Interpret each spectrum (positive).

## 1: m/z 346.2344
57.042/3
58.984/3
70.066/3
74.061/7 = C3H8NO+
82.975/3
84.045/4
85.924/3
86.097/27 = C5H12N+
101.072/14 = C4H9N2O+
142.122/7 = C8H16NO+
143.119/4
160.060/4
170.207/3
186.899/4
187.144/100 = C9H19N2O2+ (loss of C7H13NO3)
215.139/18 = C10H19N2O3+ (loss of C6H13NO2)
346.239/4
Assignment: Tentatively Thr-Ile-Leu, CCC(C)C(NC(=O)C(N)C(C)O)C(=O)NC(CC(C)C)C(=O)O or a related isomer (C16H31N3O5, [M+H]+). Class: Polypeptides. Estimated probability 0.51. Eluted at 2.6 min.
Candidates for C16H31N3O5 [M+H]+, with the chance of each: 9% Thr-Ile-Leu, CCC(C)C(NC(=O)C(N)C(C)O)C(=O)NC(CC(C)C)C(=O)O; 5% Thr-Ile-Ile, CCC(C)C(NC(=O)C(NC(=O)C(N)C(C)O)C(C)CC)C(=O)O; 5% Thr-Leu-Leu, CC(C)CC(NC(=O)C(CC(C)C)NC(=O)C(N)C(C)O)C(=O)O; 4% Thr-Leu-Ile, CCC(C)C(NC(=O)C(CC(C)C)NC(=O)C(N)C(C)O)C(=O)O; 77% not listed

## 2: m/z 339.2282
72.082/5 = C4H10N+
79.879/5
80.050/5 = C5H6N+
82.052/4
84.081/38 = C5H10N+
86.097/7 = C5H12N+
104.005/4
110.137/5
111.953/4
129.102/7 = C6H13N2O+
130.087/10 = C6H12NO2+
192.138/9 = C12H18NO+ (loss of C6H13NO3)
210.148/7
238.911/4
258.184/18
275.212/11 = C17H27N2O+ (loss of CH2O2 + H2O)
276.195/82 = C17H26NO2+ (loss of CH5NO2)
277.199/9
321.216/21
339.228/100 = C18H31N2O4+ (precursor)
Assignment: Ion formula probably C18H31N2O4+. Estimated probability 0.64. Eluted at 2.4 min.
Candidates for C18H30N2O4 [M+H]+, with the chance of each: 16% NC(CCCCn1cccc1CCCCCCCC(=O)O)C(=O)O (in silico); 84% not listed

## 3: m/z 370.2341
70.066/3 = C4H8N+
84.081/2 = C5H10N+
86.097/3 = C5H12N+
95.061/5 = C5H7N2+
110.072/55 = C5H8N3+
112.087/4 = C5H10N3+
139.050/3 = C6H7N2O2+
156.077/21 = C6H10N3O2+
245.974/2
247.235/2
324.228/23 = C17H30N3O3+ (loss of CH2O2)
370.233/100 = C18H32N3O5+ (precursor)
Assignment: Ion formula probably C18H32N3O5+. Estimated probability 0.84. Eluted at 2.5 min.

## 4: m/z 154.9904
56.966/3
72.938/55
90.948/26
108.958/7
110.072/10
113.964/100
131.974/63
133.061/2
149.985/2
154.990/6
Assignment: Likely inorganic or metal-containing ion. Estimated probability 0.80. Eluted at 2.5 min.

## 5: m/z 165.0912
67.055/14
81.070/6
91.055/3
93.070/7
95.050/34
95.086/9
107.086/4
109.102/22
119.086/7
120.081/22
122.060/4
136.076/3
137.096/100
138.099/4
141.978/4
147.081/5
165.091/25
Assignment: Mass differences fit CO to 137.096. Candidate ion formulas, none certain: C10H13O2+ 0.91. Assuming C10H13O2+: assigned ions: 147.081 C10H11O+, 137.096 C9H13O+, 119.086 C9H11+, 109.102 C8H13+, 95.086 C7H11+, 95.050 C6H7O+, 93.070 C7H9+, 81.070 C6H9+, 67.055 C5H7+. Eluted at 2.5 min.

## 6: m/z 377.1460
54.990/5
56.050/6 = C3H6N+
57.034/13 = C3H5O+
59.022/5
65.934/6
69.034/11 = C4H5O+
70.066/6 = C4H8N+
71.050/7 = C4H7O+
80.926/7
84.081/6 = C5H10N+
86.097/15 = C5H12N+
99.044/7 = C5H7O2+
104.054/6
123.155/6
169.832/6
216.076/7 = C11H10N3O2+ (loss of C6H11NO4)
229.158/8
243.088/89 = C12H11N4O2+ (piece *n1c2nc(=O)[nH]c(=O)c-2nc2cc(C)c(C)cc21)
244.094/7
323.198/11
359.136/8 = C17H19N4O5+ (loss of H2O)
377.146/100 = C17H21N4O6+ (precursor)
Assignment: Likely Riboflavin, Cc1cc2nc3c(=O)[nH]c(=O)nc-3n(CC(O)C(O)C(O)CO)c2cc1C (C17H20N4O6, [M+H]+). Estimated probability 0.85. Eluted at 2.4 min.
Candidates for C17H20N4O6 [M+H]+, with the chance of each: 85% Riboflavin, Cc1cc2nc3c(=O)[nH]c(=O)nc-3n(CC(O)C(O)C(O)CO)c2cc1C; 15% not listed

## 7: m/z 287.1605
61.040/5
70.066/6 = C4H8N+
84.082/6
85.040/100 = C3H5N2O+
86.097/6 = C5H12N+
93.071/6 = C7H9+ (loss of C6H14N2O5)
99.056/6 = C4H7N2O+ (loss of C9H16O4)
129.102/5 = C6H13N2O+ (loss of C7H10O4)
139.112/7 = C9H15O+ (loss of C4H8N2O4)
163.112/10 = C11H15O+ (loss of C2H8N2O4)
185.118/10 = C10H17O3+ (loss of C3H6N2O2)
209.116/6
251.139/20 = C13H19N2O3+ (loss of 2 H2O)
269.151/8 = C13H21N2O4+ (loss of H2O)
269.188/5
287.161/67 = C13H23N2O5+ (precursor)
Assignment: Ion formula probably C13H23N2O5+. Estimated probability 0.72. Eluted at 2.6 min.

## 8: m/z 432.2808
86.097/5
87.045/5 = C4H7O2+
89.060/100 = C4H9O2+ (piece *CCOCCO)
90.064/3
107.070/2
133.086/57 = C6H13O3+ (piece *CCOCCOCCO)
134.089/2
177.112/15 = C8H17O4+ (piece *CCOCCOCCOCCO)
221.139/4
391.246/6
415.254/13 = C18H39O10+ (loss of NH3)
Assignment: Likely Nonaethylene glycol, OCCOCCOCCOCCOCCOCCOCCOCCOCCO (C18H38O10, [M+NH4]+). Estimated probability 0.87. Eluted at 2.6 min.
Candidates for C18H38O10 [M+NH4]+, with the chance of each: 87% Nonaethylene glycol, OCCOCCOCCOCCOCCOCCOCCOCCOCCO; 13% not listed

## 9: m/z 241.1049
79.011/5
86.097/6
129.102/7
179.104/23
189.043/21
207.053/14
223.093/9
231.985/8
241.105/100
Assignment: Low-mass fragments fit 129.102 C6H13N2O+, 86.097 C5H12N+. Eluted at 2.5 min.

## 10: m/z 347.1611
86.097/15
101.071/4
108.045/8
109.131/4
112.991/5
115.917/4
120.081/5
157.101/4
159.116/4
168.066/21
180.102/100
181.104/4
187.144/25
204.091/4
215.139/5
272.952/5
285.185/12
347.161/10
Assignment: Low-mass fragments fit 168.066 C8H10NO3+, 120.081 C8H10N+, 108.045 C6H6NO+, 86.097 C5H12N+. Candidate ion formulas, none certain: C18H23N2O5+ 0.08. Eluted at 2.5 min.

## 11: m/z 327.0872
70.066/6 = C4H8N+
84.081/8 = C5H10N+
86.097/10 = C5H12N+
159.997/6
182.050/60 = C6H8N5S+ (loss of C5H7NO4)
208.029/100 = C7H6N5OS+ (loss of C4H9NO3)
209.031/9
327.086/16 = C11H15N6O4S+ (precursor)
Assignment: [M+H]+ of C11H14N6O4S; best candidate, uncertain: CSc1nc(NC(=O)NC(C(=O)O)C(C)O)c2[nH]cnc2n1. Estimated probability 0.56. Eluted at 2.4 min.
Candidates for C11H14N6O4S [M+H]+, with the chance of each: 56% CSc1nc(NC(=O)NC(C(=O)O)C(C)O)c2[nH]cnc2n1; 44% not listed

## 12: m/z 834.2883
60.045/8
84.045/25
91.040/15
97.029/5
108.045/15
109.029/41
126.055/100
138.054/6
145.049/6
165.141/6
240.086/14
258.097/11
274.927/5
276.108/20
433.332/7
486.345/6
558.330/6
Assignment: Low-mass fragments fit 126.055 C6H8NO2+, 109.029 C6H5O2+, 108.045 C6H6NO+, 91.040 C3H7O3+, 84.045 C4H6NO+. Eluted at 2.6 min.

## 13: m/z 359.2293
70.066/12 = C4H8N+
72.081/5 = C4H10N+
84.081/7 = C5H10N+
86.097/95 = C5H12N+
87.056/5 = C3H7N2O+
106.924/6
108.878/5
129.102/6 = C6H13N2O+
141.102/18 = C7H13N2O+
155.117/37 = C8H15N2O+
183.113/21 = C9H15N2O2+ (loss of C7H16N2O3)
200.139/100 = C9H18N3O2+ (loss of C7H13NO3)
228.135/16 = C10H18N3O3+ (loss of C6H13NO2)
231.093/6
Assignment: Tentatively Asn-Leu-Ile, CCC(C)C(NC(=O)C(CC(C)C)NC(=O)C(N)CC(N)=O)C(=O)O or a related isomer (C16H30N4O5, [M+H]+). Estimated probability 0.52. Eluted at 2.6 min.

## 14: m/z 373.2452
69.071/4
82.102/4
83.061/15 = C4H7N2+
84.045/13 = C4H6NO+
84.082/7 = C5H10N+
86.097/100 = C5H12N+
101.071/10 = C4H9N2O+
110.071/5 = C5H8N3+
129.066/10 = C5H9N2O2+
129.102/4 = C6H13N2O+
132.102/49 = C6H14NO2+
141.065/6 = C6H9N2O2+
196.144/45 = C10H18N3O+ (loss of C7H15NO4)
197.129/38 = C10H17N2O2+ (loss of C7H16N2O3)
205.897/4
214.155/16 = C10H20N3O2+ (loss of C7H13NO3)
224.140/17 = C11H18N3O2+ (loss of C6H15NO3)
242.149/11 = C11H20N3O3+ (loss of C6H13NO2)
308.721/5
355.232/17
Assignment: Tentatively Gln-Leu-Ile, CCC(C)C(NC(=O)C(CC(C)C)NC(=O)C(N)CCC(N)=O)C(=O)O or a related isomer (C17H32N4O5, [M+H]+). Estimated probability 0.52. Eluted at 2.7 min.
Candidates for C17H32N4O5 [M+H]+, with the chance of each: 13% Gln-Ile-Leu, CCC(C)C(NC(=O)C(N)CCC(N)=O)C(=O)NC(CC(C)C)C(=O)O; 12% Gln-Leu-Leu, CC(C)CC(NC(=O)C(CC(C)C)NC(=O)C(N)CCC(N)=O)C(=O)O; 8% Gln-Leu-Ile, CCC(C)C(NC(=O)C(CC(C)C)NC(=O)C(N)CCC(N)=O)C(=O)O; 6% Gln-Ile-Ile, CCC(C)C(NC(=O)C(NC(=O)C(N)CCC(N)=O)C(C)CC)C(=O)O; 61% not listed

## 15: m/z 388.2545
70.066/3
72.082/3
86.097/7
87.045/3
89.060/100 = C4H9O2+ (piece *CCOCCO)
90.064/2
107.071/3
133.086/56 = C6H13O3+ (piece *CCOCCOCCO)
177.112/16 = C8H17O4+ (piece *CCOCCOCCOCCO)
371.227/13 = C16H35O9+ (loss of NH3)
Assignment: Likely Octaethylene glycol, OCCOCCOCCOCCOCCOCCOCCOCCO (C16H34O9, [M+NH4]+). Class: Organooxygen compounds. Estimated probability 0.89. Eluted at 2.5 min.
Candidates for C16H34O9 [M+NH4]+, with the chance of each: 89% Octaethylene glycol, OCCOCCOCCOCCOCCOCCOCCOCCO; 11% not listed

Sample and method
Sample origin: Rattus norvegicus
Acquired on: Q Exactive
Method: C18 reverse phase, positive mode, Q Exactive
Sleep: ad libitum
Latitude and longitude as deposited: 42.06 N, 87.67 W
Time: time point 3
Strain: Sprague Dawley
Extract: methanol-water methanol-water (1:1)
Treatment: prebiotic diet (GOS and polydextrose)
Material: feces
Data set: ONR Primary - Stool and Plasma
MassIVE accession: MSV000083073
